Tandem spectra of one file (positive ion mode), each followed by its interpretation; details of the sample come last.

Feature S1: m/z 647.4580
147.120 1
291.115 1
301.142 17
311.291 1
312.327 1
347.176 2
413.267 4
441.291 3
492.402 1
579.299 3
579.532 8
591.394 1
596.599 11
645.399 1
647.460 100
Best ion formula, uncertain: C42H64O3P+. The call may need more than this one scan. Elutes at 542 s.

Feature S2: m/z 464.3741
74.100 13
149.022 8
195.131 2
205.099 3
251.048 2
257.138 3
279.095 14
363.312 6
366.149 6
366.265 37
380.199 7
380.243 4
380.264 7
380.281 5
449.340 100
Best ion formula, uncertain: C28H50NO4+. This scan alone may not settle the call. Much of the strong signal is not assigned to this ion. Elutes at 493 s.

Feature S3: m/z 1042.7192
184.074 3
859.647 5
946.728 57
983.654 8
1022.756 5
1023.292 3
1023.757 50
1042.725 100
Best ion formula, uncertain: C62H102NNaO8P+. This scan alone may not settle the call. Elutes at 494 s.

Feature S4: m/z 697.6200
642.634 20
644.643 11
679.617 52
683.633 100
Likely inorganic or metal-containing ion. Elutes at 554 s.

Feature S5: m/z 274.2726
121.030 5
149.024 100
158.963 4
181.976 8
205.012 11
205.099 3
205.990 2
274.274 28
Best ion formula, uncertain: C16H36NO2+. This scan alone may not settle the call. Much of the strong signal is not assigned to this ion. Elutes at 539 s.

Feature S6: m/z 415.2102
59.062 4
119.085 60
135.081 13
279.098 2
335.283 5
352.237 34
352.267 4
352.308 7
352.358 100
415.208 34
Fragments with one fitting formula: 135.081 C9H11O+, 119.085 C9H11+. Elutes at 510 s.

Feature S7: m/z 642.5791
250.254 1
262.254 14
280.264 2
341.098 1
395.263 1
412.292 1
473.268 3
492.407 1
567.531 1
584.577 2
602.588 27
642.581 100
Tentatively the lipid Cer 40:2;O2 (C40H77NO3, [M+Na]+). Elutes at 485 s.
Annotated peaks: m/z 262.254 C18H32N+; m/z 280.264 C18H34NO+; m/z 642.581 C40H77NNaO3+ (precursor)

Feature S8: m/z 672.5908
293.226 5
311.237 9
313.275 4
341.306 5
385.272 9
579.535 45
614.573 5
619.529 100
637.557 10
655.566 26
Likely inorganic or metal-containing ion. Elutes at 503 s.

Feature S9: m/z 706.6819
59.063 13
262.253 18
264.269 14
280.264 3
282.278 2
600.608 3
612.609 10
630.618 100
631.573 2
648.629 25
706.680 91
Formula candidates: C44H88N3O3+ (score 0.25, explains 87%). Elutes at 509 s.

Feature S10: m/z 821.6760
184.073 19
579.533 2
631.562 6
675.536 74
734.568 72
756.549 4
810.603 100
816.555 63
Best ion formula, uncertain: C45H94N2O8P+. Elutes at 389 s.
Annotated peaks: m/z 184.073 C5H15NO4P+; m/z 675.536 C38H76O7P+; m/z 734.568 C40H81NO8P+ loss of C5H13N

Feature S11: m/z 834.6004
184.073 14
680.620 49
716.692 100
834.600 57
Best ion formula, uncertain: C48H85NO8P+. Elutes at 550 s.

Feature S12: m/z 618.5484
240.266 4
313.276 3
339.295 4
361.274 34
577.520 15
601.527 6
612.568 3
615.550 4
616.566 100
Likely inorganic or metal-containing ion. Elutes at 478 s.

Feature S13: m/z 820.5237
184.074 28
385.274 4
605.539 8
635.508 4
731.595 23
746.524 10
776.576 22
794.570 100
Best ion formula, uncertain: C44H80KNO8P+. This ion alone may not settle the call. Much of the strong signal is not assigned to this ion. Elutes at 355 s.

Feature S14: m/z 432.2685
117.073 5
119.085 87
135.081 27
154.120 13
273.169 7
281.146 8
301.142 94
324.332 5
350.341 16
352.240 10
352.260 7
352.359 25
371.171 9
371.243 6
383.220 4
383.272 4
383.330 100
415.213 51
Fragments with one fitting formula: 135.081 C9H11O+, 119.085 C9H11+. Elutes at 574 s.

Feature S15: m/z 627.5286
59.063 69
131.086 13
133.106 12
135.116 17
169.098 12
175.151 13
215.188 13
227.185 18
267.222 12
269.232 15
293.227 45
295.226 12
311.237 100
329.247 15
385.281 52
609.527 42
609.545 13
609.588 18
Fragments with one fitting formula: 131.086 C10H11+. Elutes at 475 s.

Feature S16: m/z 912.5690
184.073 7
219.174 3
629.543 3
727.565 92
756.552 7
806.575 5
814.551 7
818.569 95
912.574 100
Best ion formula, uncertain: C52H83NO10P+. This scan alone may not settle the call. Elutes at 351 s.

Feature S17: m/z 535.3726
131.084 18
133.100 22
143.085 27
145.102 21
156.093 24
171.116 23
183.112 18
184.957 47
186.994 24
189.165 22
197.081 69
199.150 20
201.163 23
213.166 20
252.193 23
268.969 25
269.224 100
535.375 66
Fragments with one fitting formula: 145.102 C11H13+. Elutes at 567 s.

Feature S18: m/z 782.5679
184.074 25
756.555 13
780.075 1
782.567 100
C44H81NO8P+; most likely C44H80NO8P as [M+H]+. No structure assigned. Likely class: Glycerophospholipids. Elutes at 354 s.
Annotated peaks: m/z 184.074 C5H15NO4P+; m/z 756.555 C42H79NO8P+ loss of C2H2; m/z 782.567 C44H81NO8P+ (precursor)

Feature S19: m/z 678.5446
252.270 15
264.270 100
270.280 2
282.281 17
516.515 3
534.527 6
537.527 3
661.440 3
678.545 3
Best ion formula, uncertain: C37H77NO7P+. This scan alone may not settle the call. Elutes at 424 s.
Annotated peaks: m/z 252.270 C17H34N+; m/z 264.270 C18H34N+; m/z 282.281 C18H36NO+; m/z 534.527 C35H68NO2+; m/z 678.545 C37H77NO7P+ (precursor)

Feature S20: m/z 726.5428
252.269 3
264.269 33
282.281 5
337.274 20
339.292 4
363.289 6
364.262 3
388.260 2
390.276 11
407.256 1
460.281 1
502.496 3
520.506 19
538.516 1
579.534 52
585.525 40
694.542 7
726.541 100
Likely the lipid PE O-36:4 (C41H76NO7P, [M+H]+). Elutes at 406 s.
Annotated peaks: m/z 252.269 C17H34N+; m/z 264.269 C18H34N+; m/z 282.281 C18H36NO+; m/z 337.274 C21H37O3+; m/z 363.289 C23H39O3+; m/z 364.262 C18H39NO4P+; m/z 390.276 C20H41NO4P+; m/z 502.496 C34H64NO+; m/z 579.534 C37H71O4+; m/z 585.525 C39H69O3+; m/z 726.541 C41H77NO7P+ (precursor)

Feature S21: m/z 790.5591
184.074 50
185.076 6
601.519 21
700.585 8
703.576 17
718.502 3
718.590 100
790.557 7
Best ion formula, uncertain: C42H81NO10P+. Much of the strong signal is not assigned to this ion. Elutes at 340 s.

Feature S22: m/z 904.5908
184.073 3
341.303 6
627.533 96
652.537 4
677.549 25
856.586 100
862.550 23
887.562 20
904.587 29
Best ion formula, uncertain: C47H87NO13P+. Elutes at 356 s.
Annotated peaks: m/z 627.533 C41H71O4+; m/z 862.550 C44H81NO13P+ loss of C3H6; m/z 887.562 C47H84O13P+ loss of NH3; m/z 904.587 C47H87NO13P+ (precursor)

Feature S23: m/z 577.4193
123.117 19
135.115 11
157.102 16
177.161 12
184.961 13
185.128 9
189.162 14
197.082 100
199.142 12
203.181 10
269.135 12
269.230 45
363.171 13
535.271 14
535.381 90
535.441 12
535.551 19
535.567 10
Fragments with one fitting formula: 157.102 C12H13+, 123.117 C9H15+. Elutes at 567 s.

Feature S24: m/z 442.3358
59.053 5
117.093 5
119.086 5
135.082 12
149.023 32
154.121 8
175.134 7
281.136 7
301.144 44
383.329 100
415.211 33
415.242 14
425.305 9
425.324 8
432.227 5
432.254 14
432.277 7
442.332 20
Best ion formula, uncertain: C21H48NO8+. This scan alone may not settle the call. Much of the strong signal is not assigned to this ion. Elutes at 531 s.

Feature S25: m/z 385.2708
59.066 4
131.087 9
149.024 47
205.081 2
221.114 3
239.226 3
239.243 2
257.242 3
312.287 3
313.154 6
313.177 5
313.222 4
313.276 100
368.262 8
Best ion formula, uncertain: C18H42O6P+. May be an in-source fragment. Much of the strong signal is not assigned to this ion. Elutes at 469 s.

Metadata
Sample origin: Mus musculus
This injection: sex: male; material: retinal tissue; method: QTOF positive mode; time: 1 year old
Study: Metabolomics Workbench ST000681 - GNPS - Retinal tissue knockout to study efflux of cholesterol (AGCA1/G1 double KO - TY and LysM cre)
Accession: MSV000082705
